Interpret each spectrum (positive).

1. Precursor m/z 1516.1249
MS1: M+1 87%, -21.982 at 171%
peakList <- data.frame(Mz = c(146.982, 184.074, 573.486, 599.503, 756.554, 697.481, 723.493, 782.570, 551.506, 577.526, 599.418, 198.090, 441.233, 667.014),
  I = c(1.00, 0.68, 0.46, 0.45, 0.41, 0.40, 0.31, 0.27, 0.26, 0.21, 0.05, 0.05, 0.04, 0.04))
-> Ion formula probably C84H161N2O16P2+. Another ion of the same compound would help confirm this. Some main peaks are unassigned, so the spectrum may be mixed. Elutes at 626 s. Energy setting: 27.5.

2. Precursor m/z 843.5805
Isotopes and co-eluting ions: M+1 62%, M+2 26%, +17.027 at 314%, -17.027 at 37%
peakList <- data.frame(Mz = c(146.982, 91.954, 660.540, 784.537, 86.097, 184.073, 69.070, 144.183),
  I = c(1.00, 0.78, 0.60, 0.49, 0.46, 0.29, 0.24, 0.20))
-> By mass alone: 86.097 C5H12N+, 69.070 C5H9+. Elutes at 627 s. Energy setting: 27.5.

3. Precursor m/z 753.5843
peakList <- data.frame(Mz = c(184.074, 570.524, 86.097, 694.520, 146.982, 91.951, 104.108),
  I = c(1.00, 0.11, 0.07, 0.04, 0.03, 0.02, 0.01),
  ion = c(NA, NA, "C5H12N+", NA, NA, NA, NA))
-> Ion formula probably C41H83N2NaO6P+. Class: Sphingolipids. A better scan would help confirm this. (p = 0.88) The spectrum may be mixed. Elutes at 631 s. Energy setting: 27.5.

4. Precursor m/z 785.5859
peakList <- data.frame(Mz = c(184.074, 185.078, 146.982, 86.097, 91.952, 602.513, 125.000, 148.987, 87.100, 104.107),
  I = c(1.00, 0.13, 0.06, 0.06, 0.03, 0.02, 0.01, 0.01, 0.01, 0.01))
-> Probably PC 36:3, C44H82NO8P, as [M+H]+. The selected precursor is its M+1 isotope peak. (p = 0.85). Elutes at 633 s. Energy setting: 27.5.

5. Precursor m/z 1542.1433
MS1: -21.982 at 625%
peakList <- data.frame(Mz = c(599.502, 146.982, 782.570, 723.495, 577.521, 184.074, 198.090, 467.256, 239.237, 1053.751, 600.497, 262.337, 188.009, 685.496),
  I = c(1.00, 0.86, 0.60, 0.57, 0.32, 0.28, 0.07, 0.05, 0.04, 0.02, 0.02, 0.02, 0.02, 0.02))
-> Composition C84H164N2NaO16P2+; not identified further. Another ion of the same compound would help confirm this. Some main peaks are unassigned, so the spectrum may be mixed. Elutes at 644 s. Energy setting: 27.5.

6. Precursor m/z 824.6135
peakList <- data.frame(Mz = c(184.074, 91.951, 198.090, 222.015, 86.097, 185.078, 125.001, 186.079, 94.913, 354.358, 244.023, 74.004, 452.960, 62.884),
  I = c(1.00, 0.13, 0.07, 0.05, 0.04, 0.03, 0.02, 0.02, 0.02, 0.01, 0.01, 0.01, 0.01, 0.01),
  ion = c("C5H15NO4P+", NA, "C6H17NO4P+", NA, "C5H12N+", NA, NA, NA, NA, NA, NA, NA, NA, NA))
-> Ion formula probably C47H87NO8P+. (p = 0.89). Elutes at 648 s. Energy setting: 27.5.

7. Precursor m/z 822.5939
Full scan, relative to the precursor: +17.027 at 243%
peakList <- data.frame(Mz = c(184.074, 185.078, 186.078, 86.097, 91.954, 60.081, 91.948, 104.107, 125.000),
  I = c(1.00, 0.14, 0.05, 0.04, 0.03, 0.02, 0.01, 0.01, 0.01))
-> Ion formula probably C47H83NO8P+. Elutes at 651 s. Energy setting: 27.5.

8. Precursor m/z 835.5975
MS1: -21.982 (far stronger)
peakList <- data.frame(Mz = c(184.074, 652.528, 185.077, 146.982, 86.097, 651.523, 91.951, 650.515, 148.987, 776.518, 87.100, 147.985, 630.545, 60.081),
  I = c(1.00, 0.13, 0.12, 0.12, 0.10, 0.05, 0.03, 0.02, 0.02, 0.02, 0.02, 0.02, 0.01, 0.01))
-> A weak lead: PC 40:6, C48H84NO8P, [M+H]+. The selected precursor is its M+1 isotope peak. (p = 0.55). Elutes at 656 s. Energy setting: 27.5.

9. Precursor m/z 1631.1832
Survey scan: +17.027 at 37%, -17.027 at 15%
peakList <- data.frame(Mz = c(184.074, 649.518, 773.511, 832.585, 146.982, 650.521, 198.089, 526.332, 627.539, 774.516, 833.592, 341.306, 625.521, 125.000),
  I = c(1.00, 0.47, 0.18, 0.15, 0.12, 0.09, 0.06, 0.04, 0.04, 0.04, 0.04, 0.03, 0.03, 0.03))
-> Likely multiply charged ion. Another ion of the same compound would help confirm this. (p = 0.90). Elutes at 657 s. Energy setting: 27.5.

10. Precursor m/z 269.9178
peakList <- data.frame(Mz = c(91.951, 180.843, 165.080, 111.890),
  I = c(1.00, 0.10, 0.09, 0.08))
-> Likely inorganic or metal-containing ion. (p = 0.65) The spectrum may be mixed. Elutes at 674 s. Energy setting: 27.5.

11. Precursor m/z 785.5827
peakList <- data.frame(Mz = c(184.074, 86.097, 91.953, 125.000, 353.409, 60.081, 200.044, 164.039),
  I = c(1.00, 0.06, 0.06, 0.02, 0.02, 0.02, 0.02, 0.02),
  ion = c("C5H15NO4P+", "C5H12N+", NA, NA, NA, NA, NA, NA))
-> Ion formula probably C43H82N2O8P+. Another ion of the same compound would help confirm this. (p = 0.62) The spectrum may be mixed. Elutes at 679 s. Energy setting: 27.5.

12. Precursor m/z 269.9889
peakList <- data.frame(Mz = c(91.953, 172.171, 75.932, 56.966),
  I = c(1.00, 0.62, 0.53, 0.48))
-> Likely inorganic or metal-containing ion. (p = 0.65) The spectrum may be mixed. Elutes at 680 s. Energy setting: 27.5.

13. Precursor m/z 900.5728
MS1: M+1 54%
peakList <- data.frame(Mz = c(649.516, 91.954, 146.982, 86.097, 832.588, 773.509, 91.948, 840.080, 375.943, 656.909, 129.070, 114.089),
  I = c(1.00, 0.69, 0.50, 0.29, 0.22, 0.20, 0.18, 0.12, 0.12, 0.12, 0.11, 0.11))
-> By mass alone: 129.070 C10H9+, 86.097 C5H12N+. Elutes at 696 s. Energy setting: 27.5.

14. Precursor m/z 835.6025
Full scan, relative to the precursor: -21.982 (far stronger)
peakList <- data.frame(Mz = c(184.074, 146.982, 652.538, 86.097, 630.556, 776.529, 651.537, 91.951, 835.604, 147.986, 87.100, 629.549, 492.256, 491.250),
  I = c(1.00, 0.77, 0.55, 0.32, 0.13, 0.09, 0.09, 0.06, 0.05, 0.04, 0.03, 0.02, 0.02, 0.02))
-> Probably PC 40:6, C48H84NO8P, as [M+H]+. The selected precursor is its M+1 isotope peak. (p = 0.75). Elutes at 702 s. Energy setting: 27.5.

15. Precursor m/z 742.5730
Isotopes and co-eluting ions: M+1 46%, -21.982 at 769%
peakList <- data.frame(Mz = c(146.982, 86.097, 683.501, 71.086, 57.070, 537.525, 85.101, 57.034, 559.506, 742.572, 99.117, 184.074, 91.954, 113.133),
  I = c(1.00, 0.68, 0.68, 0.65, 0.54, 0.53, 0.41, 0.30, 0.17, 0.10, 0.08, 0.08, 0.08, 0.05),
  ion = c("C2H5NaO4P+", "C5H12N+", "C37H73NaO7P+", "C5H11+", "C4H9+", "C35H69O3+", "C6H13+", "C3H5O+", NA, "precursor", "C7H15+", NA, NA, "C8H17+"))
-> Ion C40H82NNaO7P+, likely [M+Na]+ of C40H82NO7P; structure open. Class: Glycerophospholipids. (p = 0.86). Elutes at 716 s. Energy setting: 27.5.

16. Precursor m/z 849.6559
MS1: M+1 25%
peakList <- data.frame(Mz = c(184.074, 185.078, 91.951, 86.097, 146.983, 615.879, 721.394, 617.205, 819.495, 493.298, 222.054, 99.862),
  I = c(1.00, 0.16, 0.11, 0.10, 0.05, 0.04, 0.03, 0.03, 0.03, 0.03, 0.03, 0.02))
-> Probably PC O-42:6, C50H90NO7P, as [M+H]+. The selected precursor is its M+1 isotope peak. (p = 0.80). Elutes at 719 s. Energy setting: 27.5.

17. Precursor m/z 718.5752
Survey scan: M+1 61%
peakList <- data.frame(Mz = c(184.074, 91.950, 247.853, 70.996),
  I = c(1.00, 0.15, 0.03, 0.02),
  ion = c("C5H15NO4P+", NA, NA, NA))
-> Probably PC O-32:1, C40H80NO7P, as [M+H]+. (p = 0.82). Elutes at 719 s. Energy setting: 27.5.

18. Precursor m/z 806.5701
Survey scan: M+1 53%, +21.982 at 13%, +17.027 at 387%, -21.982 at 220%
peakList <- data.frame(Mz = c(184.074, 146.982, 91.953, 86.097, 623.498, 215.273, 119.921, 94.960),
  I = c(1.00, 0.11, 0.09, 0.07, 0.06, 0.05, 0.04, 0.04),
  ion = c("C5H15NO4P+", NA, NA, "C5H12N+", NA, NA, NA, NA))
-> Ion C46H81NO8P+, likely [M+H]+ of C46H80NO8P; structure open. (p = 0.89). Elutes at 722 s. Energy setting: 27.5.

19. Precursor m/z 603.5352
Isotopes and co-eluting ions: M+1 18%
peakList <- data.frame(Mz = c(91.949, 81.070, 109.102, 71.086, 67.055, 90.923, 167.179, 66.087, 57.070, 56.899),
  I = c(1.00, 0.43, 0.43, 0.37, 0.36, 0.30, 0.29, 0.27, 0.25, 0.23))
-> By mass alone: 167.179 C12H23+, 109.102 C8H13+, 81.070 C6H9+, 71.086 C5H11+, 67.055 C5H7+, 57.070 C4H9+. Elutes at 722 s. Energy setting: 27.5.

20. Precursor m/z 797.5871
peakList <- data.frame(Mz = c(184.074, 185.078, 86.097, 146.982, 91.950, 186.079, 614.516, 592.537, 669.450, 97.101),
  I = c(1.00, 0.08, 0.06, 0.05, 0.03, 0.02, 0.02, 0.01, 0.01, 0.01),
  ion = c("C5H15NO4P+", NA, "C5H12N+", NA, NA, NA, NA, NA, NA, NA))
-> Ion formula probably C44H82N2O8P+. Another ion of the same compound would help confirm this. (p = 0.68) The spectrum may be mixed. Elutes at 722 s. Energy setting: 27.5.

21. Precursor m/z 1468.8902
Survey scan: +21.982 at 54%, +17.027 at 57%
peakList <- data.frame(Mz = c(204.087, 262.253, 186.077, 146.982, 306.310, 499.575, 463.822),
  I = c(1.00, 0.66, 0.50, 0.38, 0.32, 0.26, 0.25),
  ion = c("C8H14NO5+", "C18H32N+", "C8H12NO4+", NA, NA, NA, NA))
-> Tentatively Fuc-GA1 d20:1/20:3, CCCCCC=CCC=CCC=CCCCCCCC(=O)NC(COC1OC(CO)C(OC2OC(CO)C(OC3OC(CO)C(O)C(OC4OC(CO)C(O)C(O)C4OC4OC(C)C(O)C(O)C4O)C3NC(C)=O)C(O)C2O)C(O)C1O)C(O)C=CCCCCCCCCCCCCCCC or a related isomer (C72H126N2O27, [M+NH4]+). (p = 0.50). Elutes at 725 s. Energy setting: 27.5.

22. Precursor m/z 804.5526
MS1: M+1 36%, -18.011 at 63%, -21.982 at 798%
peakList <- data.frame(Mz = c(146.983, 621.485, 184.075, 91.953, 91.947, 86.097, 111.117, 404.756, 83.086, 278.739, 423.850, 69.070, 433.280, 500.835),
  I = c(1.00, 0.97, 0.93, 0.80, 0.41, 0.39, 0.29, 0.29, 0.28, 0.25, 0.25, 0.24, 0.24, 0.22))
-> Ion formula probably C46H79NO8P+. A better scan would help confirm this. Elutes at 728 s. Energy setting: 27.5.

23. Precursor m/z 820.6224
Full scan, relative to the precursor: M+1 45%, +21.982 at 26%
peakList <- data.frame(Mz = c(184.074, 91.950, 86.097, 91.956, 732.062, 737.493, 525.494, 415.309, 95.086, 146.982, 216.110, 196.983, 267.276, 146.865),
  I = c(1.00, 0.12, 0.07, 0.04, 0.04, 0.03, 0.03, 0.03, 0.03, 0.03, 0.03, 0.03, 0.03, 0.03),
  ion = c("C5H15NO4P+", NA, "C5H12N+", NA, NA, NA, NA, NA, NA, NA, NA, NA, NA, NA))
-> Ion C48H87NO7P+, likely [M+H]+ of C48H86NO7P; structure open. Class: Glycerophospholipids. (p = 0.82). Elutes at 732 s. Energy setting: 27.5.

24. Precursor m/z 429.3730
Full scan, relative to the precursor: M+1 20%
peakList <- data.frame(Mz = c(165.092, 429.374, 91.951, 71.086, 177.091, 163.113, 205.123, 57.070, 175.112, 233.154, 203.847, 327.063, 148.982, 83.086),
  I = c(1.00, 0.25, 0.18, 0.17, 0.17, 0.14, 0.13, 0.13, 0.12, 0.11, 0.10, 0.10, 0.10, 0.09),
  ion = c("C10H13O2+", "precursor", NA, "C5H11+", "C11H13O2+", "C11H15O+", "C13H17O2+", "C4H9+", "C12H15O+", "C15H21O2+", NA, NA, NA, "C6H11+"))
-> Ion formula probably C29H49O2+. This spectrum alone may not be enough to confirm it. (p = 0.84). Elutes at 732 s. Energy setting: 27.5.
Possible structures for C29H48O2 [M+H]+ (probability): 0.26 CCC(CCC(C)C1CCC2C3C(=O)C=C4CC(O)CCC4(C)C3CCC12C)C(C)C; 0.04 Stigmastane-3,6-dione, CCC(CCC(C)C1CCC2C3CC(=O)C4CC(=O)CCC4(C)C3CCC12C)C(C)C; 0.04 CCC(CCC(C)C1CCC2C3C(C=O)=C4CC(O)CCC4(C)C3CCC12C)C(C)C; 0.03 CCC(CCC(C)C1CCC2C3C(=O)C(=O)C4CCCCC4(C)C3CCC12C)C(C)C; 0.63 not listed

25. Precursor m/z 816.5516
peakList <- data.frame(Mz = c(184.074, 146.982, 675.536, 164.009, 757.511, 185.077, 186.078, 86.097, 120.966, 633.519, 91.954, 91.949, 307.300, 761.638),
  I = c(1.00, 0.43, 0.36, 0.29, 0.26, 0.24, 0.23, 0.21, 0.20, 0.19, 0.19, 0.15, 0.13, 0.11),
  ion = c(NA, "C2H5NaO4P+", NA, "C2H8NNaO4P+", "C43H75NaO7P+", NA, NA, "C5H12N+", NA, NA, NA, NA, NA, NA))
-> Ion formula probably C45H80NNaO8P+. Class: Glycerophospholipids. (p = 0.62) The spectrum may be mixed. Elutes at 735 s. Energy setting: 27.5.

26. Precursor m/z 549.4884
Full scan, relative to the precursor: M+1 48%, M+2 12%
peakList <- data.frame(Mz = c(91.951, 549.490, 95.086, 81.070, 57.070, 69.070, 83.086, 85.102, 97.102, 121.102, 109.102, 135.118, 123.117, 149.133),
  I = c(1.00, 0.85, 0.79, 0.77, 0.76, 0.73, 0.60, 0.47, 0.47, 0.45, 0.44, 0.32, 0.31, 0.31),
  ion = c(NA, "precursor", "C7H11+", "C6H9+", "C4H9+", "C5H9+", "C6H11+", "C6H13+", "C7H13+", "C9H13+", "C8H13+", "C10H15+", "C9H15+", "C11H17+"))
-> Composition C35H65O4+; not identified further. Class: Glycerolipids. A better scan would help confirm this. (p = 0.98). Elutes at 738 s. Energy setting: 27.5.

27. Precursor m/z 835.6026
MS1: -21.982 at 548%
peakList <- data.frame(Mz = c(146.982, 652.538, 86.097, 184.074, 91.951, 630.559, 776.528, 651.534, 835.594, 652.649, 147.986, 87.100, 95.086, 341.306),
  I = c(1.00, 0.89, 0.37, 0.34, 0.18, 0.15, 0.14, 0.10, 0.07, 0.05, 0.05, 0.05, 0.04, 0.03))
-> Precursor loses C3H9N to 776.528. By mass alone: 86.097 C5H12N+. Elutes at 747 s. Energy setting: 27.5.

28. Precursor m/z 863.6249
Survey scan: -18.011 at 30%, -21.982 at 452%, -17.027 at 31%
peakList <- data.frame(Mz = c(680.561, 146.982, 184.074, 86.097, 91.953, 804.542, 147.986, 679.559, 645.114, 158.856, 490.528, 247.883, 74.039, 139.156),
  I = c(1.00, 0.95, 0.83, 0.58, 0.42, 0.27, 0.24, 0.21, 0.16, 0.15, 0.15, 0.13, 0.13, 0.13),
  ion = c(NA, "C2H5NaO4P+", NA, "C5H12N+", NA, NA, NA, NA, NA, NA, NA, NA, NA, NA))
-> Ion formula probably C47H89N2NaO8P+. Another ion of the same compound would help confirm this. (p = 0.84). Elutes at 750 s. Energy setting: 27.5.

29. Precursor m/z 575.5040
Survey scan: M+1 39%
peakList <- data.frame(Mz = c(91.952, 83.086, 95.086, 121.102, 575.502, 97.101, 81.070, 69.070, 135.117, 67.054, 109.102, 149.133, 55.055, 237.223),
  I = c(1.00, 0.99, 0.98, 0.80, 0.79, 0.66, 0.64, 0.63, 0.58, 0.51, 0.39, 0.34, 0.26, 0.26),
  ion = c(NA, "C6H11+", "C7H11+", "C9H13+", "precursor", "C7H13+", "C6H9+", "C5H9+", "C10H15+", "C5H7+", "C8H13+", "C11H17+", "C4H7+", "C16H29O+"))
-> Composition C37H67O4+; not identified further. Class: Glycerolipids. (p = 1.00). Elutes at 751 s. Energy setting: 27.5.

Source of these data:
Species: Mus musculus
MS platform: Thermo Q Exactive Orbitrap
Material: blood plasma
Medium: high-fat diet
Treatment: vehicle
Sample: chromatography: Reversed phase; Thermo Acclaim C30 (150 x 2.1mm,3um); sample source: Plasma; diet: HFD
Dataset: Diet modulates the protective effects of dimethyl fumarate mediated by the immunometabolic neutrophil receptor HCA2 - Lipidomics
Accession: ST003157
